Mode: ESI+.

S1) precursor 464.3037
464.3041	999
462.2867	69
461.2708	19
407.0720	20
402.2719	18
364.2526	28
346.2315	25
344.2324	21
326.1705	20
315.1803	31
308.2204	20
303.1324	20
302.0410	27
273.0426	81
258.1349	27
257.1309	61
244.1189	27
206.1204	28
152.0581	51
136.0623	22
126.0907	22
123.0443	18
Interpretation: Ion formula probably C26H42NO6+. A better scan would help confirm this. Elutes at 4.3 min.

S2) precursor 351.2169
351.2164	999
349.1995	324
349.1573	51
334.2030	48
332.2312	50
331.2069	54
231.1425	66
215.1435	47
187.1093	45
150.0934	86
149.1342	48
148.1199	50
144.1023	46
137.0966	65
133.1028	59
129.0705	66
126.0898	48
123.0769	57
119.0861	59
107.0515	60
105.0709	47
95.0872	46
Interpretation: Ion formula probably C20H31O5+. Elutes at 4.3 min.

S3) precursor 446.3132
446.3103	236	C23H44NO7+ (precursor)
443.3669	105
428.3006	307	C23H42NO6+
410.2936	108	C23H40NO5+
406.3024	86
405.2746	119
404.2923	716
302.1973	92	C15H28NO5+
293.2135	117
260.1864	225	C13H26NO4+
230.1791	98
212.1655	128	C12H22NO2+
160.0979	999	C7H14NO3+
156.0768	550
142.0880	344
136.0625	424
118.0868	563	C5H12NO2+
112.0766	86
110.0722	843
109.1023	104	C8H13+
101.0599	145	C5H9O2+
95.0842	91	C7H11+
Interpretation: Ion formula probably C23H44NO7+. This ion alone may not settle the call. (p = 0.63). Elutes at 4.3 min.

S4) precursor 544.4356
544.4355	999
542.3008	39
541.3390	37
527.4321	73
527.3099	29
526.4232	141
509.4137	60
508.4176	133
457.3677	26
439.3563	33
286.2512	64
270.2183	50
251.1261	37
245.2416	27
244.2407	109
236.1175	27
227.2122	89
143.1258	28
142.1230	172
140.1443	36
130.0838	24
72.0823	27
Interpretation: Neutral losses: H2O to 526.4232, 2 H2O to 508.4176. Small ions: 140.1443 C9H18N+, 72.0823 C4H10N+. Elutes at 4.3 min.

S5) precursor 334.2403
334.2397	999	C20H32NO3+ (precursor)
290.2137	28	C18H28NO2+
274.2203	9
273.2101	28
272.2027	149	C18H26NO+
244.2096	15
204.1396	12	C13H18NO+
191.1286	11
190.1239	78	C12H16NO+
190.0887	14
177.1172	12
176.1081	24	C11H14NO+
163.1060	10
162.0906	25	C10H12NO+
160.1125	8	C11H14N+
146.0966	22	C10H12N+
142.1246	9
135.0819	9	C9H11O+
132.0822	9	C9H10N+
118.0654	15	C8H8N+
107.0862	11	C8H11+
106.0660	9	C7H8N+
Interpretation: Ion C20H32NO3+, likely [M+H]+ of C20H31NO3; structure open. (p = 0.83). Elutes at 4.3 min.

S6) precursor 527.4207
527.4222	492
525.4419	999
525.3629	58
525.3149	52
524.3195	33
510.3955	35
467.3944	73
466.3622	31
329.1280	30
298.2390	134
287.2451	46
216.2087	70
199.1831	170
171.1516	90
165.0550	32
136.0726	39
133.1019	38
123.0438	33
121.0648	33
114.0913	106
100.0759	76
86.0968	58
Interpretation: Ion formula C28H55N4O5+; adduct and structure open. A better scan would help confirm this. Much of the strong signal is not assigned to this ion. Elutes at 4.4 min.

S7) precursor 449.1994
447.2919	85
446.2849	106
415.1574	94	C26H23O5+
413.1767	93	C27H25O4+
406.3085	185
337.1439	66	C21H21O4+
301.1224	74	C21H17O2+
281.1226	69
239.1073	193	C16H15O2+
171.0804	109	C12H11O+
160.0963	73
156.0764	203
145.0662	219	C10H9O+
137.0613	71	C8H9O2+
136.0637	234
134.0700	95
133.0653	999	C9H9O+
121.0635	82	C8H9O+
110.0704	189
107.0491	165	C7H7O+
105.0701	110	C8H9+
95.0603	86
Interpretation: Ion formula probably C27H29O6+. A better scan would help confirm this. (p = 0.75). Elutes at 4.4 min.

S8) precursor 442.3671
442.3665	691	C24H48N3O4+ (precursor)
440.3242	36
440.2667	39
426.3426	159
425.3394	592	C24H45N2O4+
424.3486	47
424.2749	84
422.2507	53
310.2354	30
300.2484	49
299.2448	282
298.2392	999	C17H32NO3+
284.2242	78	C16H30NO3+
280.2290	74	C17H30NO2+
253.0874	117
238.1447	30
202.1904	35
185.1664	59	C10H21N2O+
157.1351	54	C8H17N2O+
133.0669	39
128.1074	94	C7H14NO+
95.0854	39
Interpretation: Ion C24H48N3O4+, likely [M+H]+ of C24H47N3O4; structure open. Class: Fatty Acyls. (p = 0.83). Elutes at 4.5 min.

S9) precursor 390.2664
390.2668	999	C23H36NO4+ (precursor)
292.2240	13
291.2177	46
290.2137	221	C18H28NO2+
274.2167	14	C18H28NO+
273.2086	76
272.2034	296	C18H26NO+
246.1504	16	C15H20NO2+
244.2053	22	C17H26N+
232.1367	14
218.1169	5
160.1141	13
146.0980	10
132.0822	5
118.0655	8
101.0602	29	C5H9O2+
83.0493	9
Interpretation: Ion C23H36NO4+, likely [M+H]+ of C23H35NO4; structure open. (p = 0.80). Elutes at 4.5 min.

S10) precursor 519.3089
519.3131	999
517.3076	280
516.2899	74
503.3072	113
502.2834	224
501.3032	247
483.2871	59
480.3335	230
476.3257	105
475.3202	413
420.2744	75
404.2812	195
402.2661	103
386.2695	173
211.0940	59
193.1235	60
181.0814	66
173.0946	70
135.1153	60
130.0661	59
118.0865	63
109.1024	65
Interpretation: Neutral losses: NH3 to 502.2834, 2 H2O to 483.2871, CO2 to 475.3202. Small ions: 130.0661 C9H8N+, 118.0865 C5H12NO2+, 109.1024 C8H13+. Elutes at 4.5 min.

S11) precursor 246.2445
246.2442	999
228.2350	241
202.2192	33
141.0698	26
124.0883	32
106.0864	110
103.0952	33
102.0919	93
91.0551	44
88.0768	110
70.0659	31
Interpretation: Ion formula C14H32NO2+; adduct and structure open. Elutes at 4.6 min.

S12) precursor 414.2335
414.2329	144	C21H36NO5S+ (precursor)
412.3100	338
412.2402	80
343.1786	260
342.1744	999	C17H28NO4S+
324.1674	128
312.2574	68
297.1731	79
296.1715	218
238.1818	158	C14H24NO2+
228.1054	193	C11H18NO2S+
220.1704	68	C14H22NO+
175.1494	94	C13H19+
158.0313	67
151.1129	68	C10H15O+
147.1180	86	C11H15+
146.0293	99
132.0120	714	C4H6NO2S+
121.1021	84	C9H13+
105.0690	81	C8H9+
86.0081	126
81.0705	69	C6H9+
Interpretation: Ion C21H36NO5S+, likely [M+H]+ of C21H35NO5S; structure open. (p = 0.72). Elutes at 4.6 min.

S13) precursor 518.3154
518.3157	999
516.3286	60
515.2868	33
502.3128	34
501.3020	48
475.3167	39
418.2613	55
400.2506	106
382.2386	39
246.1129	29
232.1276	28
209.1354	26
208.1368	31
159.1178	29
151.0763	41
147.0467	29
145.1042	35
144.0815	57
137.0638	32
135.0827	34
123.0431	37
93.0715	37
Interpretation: Small ions: 159.1178 C12H15+, 144.0815 C10H10N+. Elutes at 4.6 min.

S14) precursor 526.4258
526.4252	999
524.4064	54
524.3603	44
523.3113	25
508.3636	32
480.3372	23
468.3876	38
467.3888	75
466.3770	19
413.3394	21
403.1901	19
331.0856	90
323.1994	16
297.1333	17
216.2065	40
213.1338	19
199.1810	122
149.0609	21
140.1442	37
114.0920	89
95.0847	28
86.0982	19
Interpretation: Small ions: 140.1442 C9H18N+. Elutes at 4.6 min.

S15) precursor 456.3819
456.3822	595	C25H50N3O4+ (precursor)
454.3365	29
441.3657	19
440.3591	121
439.3560	570	C25H47N2O4+
438.3675	58	C25H48N3O3+
369.3160	43
300.2451	26
299.2429	204
298.2403	999	C17H32NO3+
280.2304	61
223.1716	21
216.2072	46	C11H26N3O+
199.1814	48	C11H23N2O+
171.1516	61
160.0966	21
145.1024	25
143.1273	21
142.1235	176	C8H16NO+
142.0872	19
107.0854	19
95.0881	18
Interpretation: Ion C25H50N3O4+, likely [M+H]+ of C25H49N3O4; structure open. (p = 0.86). Elutes at 4.6 min.

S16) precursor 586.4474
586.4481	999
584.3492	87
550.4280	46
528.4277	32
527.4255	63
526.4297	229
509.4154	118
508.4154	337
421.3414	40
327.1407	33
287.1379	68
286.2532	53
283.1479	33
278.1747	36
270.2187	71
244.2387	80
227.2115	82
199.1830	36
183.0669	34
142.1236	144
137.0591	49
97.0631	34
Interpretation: Neutral losses: 2 H2O to 550.4280, C2H4O2 to 526.4297. Elutes at 4.7 min.

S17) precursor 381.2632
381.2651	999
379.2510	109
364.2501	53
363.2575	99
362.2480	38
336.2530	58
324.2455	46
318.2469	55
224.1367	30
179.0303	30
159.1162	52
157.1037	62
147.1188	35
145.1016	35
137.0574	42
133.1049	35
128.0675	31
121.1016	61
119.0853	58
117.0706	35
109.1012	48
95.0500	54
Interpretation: Ion formula probably C22H37O5+. Elutes at 4.8 min.

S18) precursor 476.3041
476.3039	999	C27H42NO6+ (precursor)
474.3191	26
474.2355	12
460.2990	50
459.2965	234
459.2424	15
458.2939	767	C27H40NO5+
442.2943	11
441.2870	47
440.2833	174	C27H38NO4+
430.3069	22
412.2848	11
304.1922	12
262.1132	10
221.1551	10
157.0984	10
137.0962	11
120.0814	11
119.0847	14
107.0861	22
105.0696	10
100.0390	10
Interpretation: Ion C27H42NO6+, likely [M+H]+ of C27H41NO6; structure open. (p = 0.86). Elutes at 4.8 min.

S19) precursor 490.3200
490.3190	999
488.3160	22
487.3184	13
474.3175	12
473.3102	9
472.3111	16
405.2870	30
404.2837	100	C24H38NO4+
388.2748	9
387.2758	54
386.2710	115	C24H36NO3+
369.2597	14
368.2629	37
262.1507	9
260.1664	11	C16H22NO2+
253.1404	9
209.0796	11	C11H13O4+
144.0807	9	C10H10N+
135.1116	10
129.0691	10	C10H9+
123.0423	14
121.1007	8	C9H13+
Interpretation: Ion formula probably C28H44NO6+. A better scan would help confirm this. (p = 0.71). Elutes at 4.8 min.

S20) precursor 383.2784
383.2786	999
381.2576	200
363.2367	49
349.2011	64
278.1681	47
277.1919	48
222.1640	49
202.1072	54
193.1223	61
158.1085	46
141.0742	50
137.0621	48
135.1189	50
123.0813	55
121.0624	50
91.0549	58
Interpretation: Ion formula C22H39O5+; adduct and structure open. A better scan would help confirm this. Elutes at 5.0 min.

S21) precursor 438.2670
438.2648	999	C27H36NO4+ (precursor)
435.3284	40
421.2604	135
420.2570	537	C27H34NO3+
362.2036	33
333.1763	53
324.1776	45	C24H22N+
290.2146	140
272.2032	141	C18H26NO+
270.1534	39
207.1396	36	C13H19O2+
192.1023	40	C11H14NO2+
161.0952	36	C11H13O+
159.1181	66	C12H15+
147.1165	34	C11H15+
139.1122	36	C9H15O+
134.1089	33
131.0479	57	C9H7O+
123.1187	34
107.0510	76
103.0546	60	C8H7+
95.0876	80
Interpretation: Ion formula probably C27H36NO4+. A better scan would help confirm this. (p = 0.77). Elutes at 5.0 min.

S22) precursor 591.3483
591.3456	682	C35H47N2O6+ (precursor)
589.3876	162
589.3109	141
589.2686	120
588.3805	71
588.2968	100
493.2327	40	C28H33N2O6+
492.2205	74
405.2851	188
404.2831	999
387.2715	83
386.2733	282
368.2563	52
358.1977	40
310.1868	41
188.0711	277	C11H10NO2+
153.0927	65	C9H13O2+
146.0602	112	C9H8NO+
135.0779	59	C4H11N2O3+
107.0848	54	C8H11+
97.9953	40
84.0801	50	C5H10N+
Interpretation: Ion formula probably C35H47N2O6+. A better scan would help confirm this. (p = 0.73). Elutes at 5.2 min.

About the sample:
Organism: Ceratotherium simum simum
Acquired on: maXis
Preparation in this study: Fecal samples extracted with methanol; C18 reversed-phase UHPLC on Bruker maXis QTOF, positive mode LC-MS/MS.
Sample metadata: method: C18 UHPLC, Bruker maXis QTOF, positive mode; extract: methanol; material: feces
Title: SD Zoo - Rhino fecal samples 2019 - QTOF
